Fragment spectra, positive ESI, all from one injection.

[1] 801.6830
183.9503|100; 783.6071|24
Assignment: Ion formula probably C46H94N2O6P+. This scan alone may not settle the call. Much of the strong signal is not assigned to this ion. Eluted at 23.8 min.

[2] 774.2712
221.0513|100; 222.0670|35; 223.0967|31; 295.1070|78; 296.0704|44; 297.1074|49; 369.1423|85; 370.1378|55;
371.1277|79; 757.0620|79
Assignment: Reads as siloxane background ion. This scan alone may not settle the call. Estimated probability 0.93. Eluted at 23.8 min.

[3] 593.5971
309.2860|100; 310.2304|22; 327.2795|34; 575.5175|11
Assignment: The ion is C38H77N2O2+. This scan alone may not settle the call. Much of the strong signal is not assigned to this ion. Eluted at 23.9 min.

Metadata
Species: Homo sapiens
Mass spectrometer: LTQ Velos ETD
Clinical group: undiagnosed disease patient or family member
Material: cerebrospinal fluid
Method: lipidomics LC-MS/MS positive mode
Study: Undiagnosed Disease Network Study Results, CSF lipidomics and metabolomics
